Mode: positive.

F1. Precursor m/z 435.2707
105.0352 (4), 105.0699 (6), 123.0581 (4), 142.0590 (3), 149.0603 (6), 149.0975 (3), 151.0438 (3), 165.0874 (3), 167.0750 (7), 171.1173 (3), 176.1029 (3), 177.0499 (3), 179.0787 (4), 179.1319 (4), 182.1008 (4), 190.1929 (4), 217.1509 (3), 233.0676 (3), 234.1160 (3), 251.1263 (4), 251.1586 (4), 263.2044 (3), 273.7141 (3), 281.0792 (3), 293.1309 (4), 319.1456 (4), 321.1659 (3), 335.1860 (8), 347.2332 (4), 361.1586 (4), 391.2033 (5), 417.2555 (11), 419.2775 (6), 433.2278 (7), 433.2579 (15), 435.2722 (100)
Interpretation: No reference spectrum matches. No confident formula. Small ions: 171.1173 C13H15+, 105.0699 C8H9+. tR 247 s.

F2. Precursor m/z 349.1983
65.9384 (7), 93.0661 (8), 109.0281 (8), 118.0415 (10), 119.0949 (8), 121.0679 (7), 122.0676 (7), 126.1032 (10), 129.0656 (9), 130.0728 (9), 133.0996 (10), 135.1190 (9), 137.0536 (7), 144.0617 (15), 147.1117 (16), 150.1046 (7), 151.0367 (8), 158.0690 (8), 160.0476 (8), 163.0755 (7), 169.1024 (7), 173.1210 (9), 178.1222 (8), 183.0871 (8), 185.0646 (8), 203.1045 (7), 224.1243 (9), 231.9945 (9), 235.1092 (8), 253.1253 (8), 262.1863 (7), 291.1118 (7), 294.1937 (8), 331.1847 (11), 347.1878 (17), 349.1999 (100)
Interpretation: Ion formula probably C20H29O5+. This scan alone may not settle the call. tR 248 s.

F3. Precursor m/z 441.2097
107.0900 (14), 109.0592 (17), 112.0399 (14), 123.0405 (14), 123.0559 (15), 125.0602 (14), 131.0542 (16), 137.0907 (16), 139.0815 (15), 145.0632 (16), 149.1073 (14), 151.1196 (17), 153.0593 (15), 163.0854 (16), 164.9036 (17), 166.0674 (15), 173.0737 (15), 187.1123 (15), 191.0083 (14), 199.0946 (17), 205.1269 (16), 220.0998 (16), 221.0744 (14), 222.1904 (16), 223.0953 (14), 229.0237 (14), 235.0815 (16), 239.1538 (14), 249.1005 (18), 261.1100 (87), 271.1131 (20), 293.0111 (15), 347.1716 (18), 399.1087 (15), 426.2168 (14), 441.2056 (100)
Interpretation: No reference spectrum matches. No confident formula. Small ions: 149.1073 C9H13N2+, 125.0602 C7H9O2+, 112.0399 C5H6NO2+. tR 252 s.

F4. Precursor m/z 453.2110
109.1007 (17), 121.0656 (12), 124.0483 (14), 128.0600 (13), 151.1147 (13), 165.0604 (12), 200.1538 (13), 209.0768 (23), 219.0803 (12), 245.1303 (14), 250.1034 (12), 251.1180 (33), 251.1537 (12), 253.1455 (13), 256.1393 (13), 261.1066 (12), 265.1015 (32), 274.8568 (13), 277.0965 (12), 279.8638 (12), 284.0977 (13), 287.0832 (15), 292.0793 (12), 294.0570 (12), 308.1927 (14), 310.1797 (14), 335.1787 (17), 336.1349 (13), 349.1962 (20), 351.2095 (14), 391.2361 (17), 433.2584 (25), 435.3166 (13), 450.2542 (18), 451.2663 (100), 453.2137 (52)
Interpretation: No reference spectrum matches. No confident formula. Small ions: 121.0656 C8H9O+, 109.1007 C8H13+. tR 252 s.

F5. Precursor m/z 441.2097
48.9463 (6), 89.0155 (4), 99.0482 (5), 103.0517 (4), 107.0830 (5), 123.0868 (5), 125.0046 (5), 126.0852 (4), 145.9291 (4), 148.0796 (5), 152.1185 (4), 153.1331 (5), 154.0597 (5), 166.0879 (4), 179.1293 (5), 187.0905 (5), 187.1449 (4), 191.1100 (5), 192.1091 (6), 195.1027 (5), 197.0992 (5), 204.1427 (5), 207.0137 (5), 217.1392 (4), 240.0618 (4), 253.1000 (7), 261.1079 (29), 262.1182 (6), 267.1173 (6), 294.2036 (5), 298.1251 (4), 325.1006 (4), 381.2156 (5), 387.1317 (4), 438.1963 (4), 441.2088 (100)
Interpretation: Ion formula probably C20H34NaO9+. This ion alone may not settle the call. tR 253 s.

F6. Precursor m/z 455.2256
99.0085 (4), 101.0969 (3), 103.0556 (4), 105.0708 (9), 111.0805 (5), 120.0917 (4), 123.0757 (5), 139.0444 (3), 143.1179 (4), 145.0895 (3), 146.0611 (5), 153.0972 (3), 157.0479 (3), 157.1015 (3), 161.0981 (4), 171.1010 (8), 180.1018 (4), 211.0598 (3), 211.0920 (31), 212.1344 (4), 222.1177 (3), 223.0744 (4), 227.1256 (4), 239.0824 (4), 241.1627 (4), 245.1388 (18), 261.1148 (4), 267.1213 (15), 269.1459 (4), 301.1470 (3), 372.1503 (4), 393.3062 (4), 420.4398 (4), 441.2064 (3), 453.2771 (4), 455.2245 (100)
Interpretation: Ion formula probably C21H36NaO9+. This scan alone may not settle the call. tR 261 s.

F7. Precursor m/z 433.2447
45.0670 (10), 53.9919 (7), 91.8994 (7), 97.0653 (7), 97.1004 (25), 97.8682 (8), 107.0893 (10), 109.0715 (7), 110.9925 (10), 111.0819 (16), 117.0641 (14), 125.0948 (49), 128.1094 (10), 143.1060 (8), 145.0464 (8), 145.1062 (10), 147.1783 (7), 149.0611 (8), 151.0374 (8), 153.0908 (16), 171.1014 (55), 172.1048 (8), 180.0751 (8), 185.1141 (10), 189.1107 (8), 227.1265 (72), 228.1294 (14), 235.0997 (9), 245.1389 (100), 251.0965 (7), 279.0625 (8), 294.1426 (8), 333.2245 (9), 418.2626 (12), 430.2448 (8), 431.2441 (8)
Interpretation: Ion formula probably C21H37O9+. tR 262 s.
Assigned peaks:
- 245.1389 C12H21O5+ (C9H16O4 lost)
- 227.1265 C12H19O4+
- 171.1014 C9H15O3+
- 153.0908 C9H13O2+
- 143.1060 C8H15O2+
- 110.9925 CH3O6+
- 97.1004 C7H13+
- 97.0653 C6H9O+

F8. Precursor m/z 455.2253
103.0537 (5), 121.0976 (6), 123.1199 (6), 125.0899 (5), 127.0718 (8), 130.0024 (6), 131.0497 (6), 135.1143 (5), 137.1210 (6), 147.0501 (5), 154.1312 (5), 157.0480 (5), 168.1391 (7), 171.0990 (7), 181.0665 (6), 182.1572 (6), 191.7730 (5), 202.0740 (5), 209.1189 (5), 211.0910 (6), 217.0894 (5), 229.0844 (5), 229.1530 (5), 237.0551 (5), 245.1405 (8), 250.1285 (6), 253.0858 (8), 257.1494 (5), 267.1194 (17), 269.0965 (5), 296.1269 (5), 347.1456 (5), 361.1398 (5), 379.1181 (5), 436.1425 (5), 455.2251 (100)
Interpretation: Ion formula probably C21H36NaO9+. This scan alone may not settle the call. tR 262 s.

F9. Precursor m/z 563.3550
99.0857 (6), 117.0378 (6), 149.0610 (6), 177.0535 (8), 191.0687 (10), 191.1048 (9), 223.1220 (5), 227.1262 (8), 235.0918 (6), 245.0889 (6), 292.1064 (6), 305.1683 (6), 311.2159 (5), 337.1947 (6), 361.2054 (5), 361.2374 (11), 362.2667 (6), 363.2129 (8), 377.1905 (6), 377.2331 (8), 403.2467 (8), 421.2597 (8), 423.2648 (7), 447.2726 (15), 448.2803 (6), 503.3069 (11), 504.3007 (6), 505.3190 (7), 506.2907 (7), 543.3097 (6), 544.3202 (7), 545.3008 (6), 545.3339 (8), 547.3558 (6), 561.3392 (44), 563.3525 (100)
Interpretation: Ion formula probably C30H52NaO8+. This scan alone may not settle the call. tR 283 s.

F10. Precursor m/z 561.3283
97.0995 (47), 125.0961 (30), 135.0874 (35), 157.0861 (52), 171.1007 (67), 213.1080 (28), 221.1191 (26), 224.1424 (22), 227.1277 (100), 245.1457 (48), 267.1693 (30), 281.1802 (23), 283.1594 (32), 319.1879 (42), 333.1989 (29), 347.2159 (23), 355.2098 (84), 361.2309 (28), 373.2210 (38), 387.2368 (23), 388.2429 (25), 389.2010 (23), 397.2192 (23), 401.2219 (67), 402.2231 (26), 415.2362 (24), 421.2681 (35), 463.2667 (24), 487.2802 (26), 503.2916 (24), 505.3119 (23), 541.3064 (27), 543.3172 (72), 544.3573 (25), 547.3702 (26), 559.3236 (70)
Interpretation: Ion formula probably C28H49O11+. This scan alone may not settle the call. tR 292 s.

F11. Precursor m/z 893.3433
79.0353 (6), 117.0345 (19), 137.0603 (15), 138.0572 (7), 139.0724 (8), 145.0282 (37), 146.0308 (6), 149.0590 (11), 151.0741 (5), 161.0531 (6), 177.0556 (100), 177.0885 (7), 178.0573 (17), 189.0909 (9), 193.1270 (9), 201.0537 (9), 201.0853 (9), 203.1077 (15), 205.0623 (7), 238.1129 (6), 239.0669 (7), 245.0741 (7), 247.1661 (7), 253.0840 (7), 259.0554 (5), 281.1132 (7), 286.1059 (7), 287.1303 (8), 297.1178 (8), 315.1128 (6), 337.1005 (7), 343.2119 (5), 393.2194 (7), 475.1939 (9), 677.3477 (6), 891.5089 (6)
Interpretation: Ion formula probably C50H53O15+. This scan alone may not settle the call. tR 292 s.
Assigned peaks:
- 677.3477 C43H49O7+
- 475.1939 C25H31O9+
- 393.2194 C29H29O+
- 343.2119 C18H31O6+
- 297.1178 C11H21O9+
- 203.1077 C13H15O2+
- 201.0537 C12H9O3+
- 189.0909 C12H13O2+
- 177.0556 C10H9O3+
- 149.0590 C9H9O2+
- 145.0282 C9H5O2+
- 137.0603 C8H9O2+
- 117.0345 C8H5O+

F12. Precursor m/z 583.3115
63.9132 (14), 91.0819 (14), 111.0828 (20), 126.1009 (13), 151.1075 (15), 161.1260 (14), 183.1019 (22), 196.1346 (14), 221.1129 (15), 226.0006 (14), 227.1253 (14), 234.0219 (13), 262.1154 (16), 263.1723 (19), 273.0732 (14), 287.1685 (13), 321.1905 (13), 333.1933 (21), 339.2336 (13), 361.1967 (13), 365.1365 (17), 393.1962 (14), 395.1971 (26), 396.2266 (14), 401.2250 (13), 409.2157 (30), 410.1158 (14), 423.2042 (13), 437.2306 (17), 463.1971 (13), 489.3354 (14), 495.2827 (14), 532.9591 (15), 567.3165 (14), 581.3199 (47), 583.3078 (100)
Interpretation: Ion formula probably C28H48NaO11+. This ion alone may not settle the call. tR 294 s.

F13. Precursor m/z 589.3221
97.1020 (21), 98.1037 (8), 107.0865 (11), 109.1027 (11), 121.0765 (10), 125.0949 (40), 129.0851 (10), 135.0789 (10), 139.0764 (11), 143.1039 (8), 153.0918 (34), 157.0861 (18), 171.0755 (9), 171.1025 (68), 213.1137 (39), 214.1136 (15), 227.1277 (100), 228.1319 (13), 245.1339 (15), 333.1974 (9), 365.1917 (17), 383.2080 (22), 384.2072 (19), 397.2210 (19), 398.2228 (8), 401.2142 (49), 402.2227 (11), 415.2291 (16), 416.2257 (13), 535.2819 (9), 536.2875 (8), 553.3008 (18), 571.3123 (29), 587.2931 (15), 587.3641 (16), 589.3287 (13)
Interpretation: Ion formula probably C29H49O12+. tR 298 s.
Assigned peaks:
- 571.3123 C29H47O11+ (H2O lost)
- 553.3008 C29H45O10+ (2 H2O lost)
- 402.2227 C20H34O8+•
- 401.2142 C20H33O8+ (C9H16O4 lost)
- 397.2210 C21H33O7+ (C8H16O5 lost)
- 383.2080 C20H31O7+
- 245.1339 C19H17+
- 227.1277 C12H19O4+
- 171.1025 C9H15O3+
- 157.0861 C8H13O3+
- 153.0918 C9H13O2+
- 97.1020 C7H13+

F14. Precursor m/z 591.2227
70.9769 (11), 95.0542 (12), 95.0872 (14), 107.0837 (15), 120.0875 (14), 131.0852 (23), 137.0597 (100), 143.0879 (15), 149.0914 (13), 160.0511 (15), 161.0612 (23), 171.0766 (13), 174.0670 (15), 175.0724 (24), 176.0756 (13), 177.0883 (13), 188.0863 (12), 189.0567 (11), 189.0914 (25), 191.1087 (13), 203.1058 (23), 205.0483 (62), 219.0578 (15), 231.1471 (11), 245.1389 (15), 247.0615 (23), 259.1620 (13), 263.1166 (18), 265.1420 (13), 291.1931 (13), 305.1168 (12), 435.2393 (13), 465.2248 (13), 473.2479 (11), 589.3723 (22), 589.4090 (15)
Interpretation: Ion formula probably C31H36NaO10+. This scan alone may not settle the call. tR 305 s.
Assigned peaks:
- 305.1168 C20H17O3+
- 291.1931 C16H28NaO3+
- 247.0615 C13H11O5+
- 245.1389 C12H21O5+
- 203.1058 C13H15O2+
- 189.0914 C12H13O2+
- 177.0883 C9H14NaO2+
- 175.0724 C9H12NaO2+
- 174.0670 C11H10O2+•
- 160.0511 C10H8O2+•
- 137.0597 C8H9O2+
- 131.0852 C10H11+

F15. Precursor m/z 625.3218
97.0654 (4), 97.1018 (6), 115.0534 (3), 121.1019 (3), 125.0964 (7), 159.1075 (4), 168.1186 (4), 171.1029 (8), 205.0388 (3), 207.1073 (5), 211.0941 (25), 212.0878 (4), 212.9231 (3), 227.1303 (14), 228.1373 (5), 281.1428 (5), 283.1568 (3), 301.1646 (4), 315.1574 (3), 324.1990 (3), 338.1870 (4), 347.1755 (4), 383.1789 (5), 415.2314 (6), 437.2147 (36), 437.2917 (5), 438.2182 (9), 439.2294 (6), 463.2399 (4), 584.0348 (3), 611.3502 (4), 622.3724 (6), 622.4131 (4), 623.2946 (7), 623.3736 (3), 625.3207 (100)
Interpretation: Ion formula probably C30H50NaO12+. This scan alone may not settle the call. tR 305 s.
Assigned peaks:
- 625.3207 C30H50NaO12+ precursor
- 439.2294 C21H36NaO8+ (C9H14O4 lost)
- 437.2917 C25H41O6+ (C5H9NaO6 lost)
- 301.1646 C15H25O6+
- 211.0941 C9H16NaO4+
- 125.0964 C8H13O+
- 121.1019 C9H13+
- 115.0534 C9H7+
- 97.1018 C7H13+
- 97.0654 C6H9O+

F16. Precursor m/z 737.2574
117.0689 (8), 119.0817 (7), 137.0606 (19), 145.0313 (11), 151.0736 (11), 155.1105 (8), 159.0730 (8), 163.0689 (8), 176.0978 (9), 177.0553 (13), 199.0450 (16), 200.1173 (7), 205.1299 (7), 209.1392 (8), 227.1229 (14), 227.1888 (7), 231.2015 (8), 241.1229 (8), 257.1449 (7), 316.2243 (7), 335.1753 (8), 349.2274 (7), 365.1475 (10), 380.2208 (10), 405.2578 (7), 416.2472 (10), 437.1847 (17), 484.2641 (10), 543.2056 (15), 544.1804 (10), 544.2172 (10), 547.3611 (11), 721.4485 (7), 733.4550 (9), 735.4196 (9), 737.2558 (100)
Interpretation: Ion formula probably C40H42NaO12+. This scan alone may not settle the call. tR 305 s.

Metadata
Organism listed for the study: Homo sapiens
Instrument: maXis
Preparation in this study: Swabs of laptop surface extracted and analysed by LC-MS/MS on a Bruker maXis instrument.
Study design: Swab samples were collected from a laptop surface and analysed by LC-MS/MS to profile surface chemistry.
Setting: laptop surface
Material: laptop surface swab
Data set: laptop v3
Tags: Laptop
Repository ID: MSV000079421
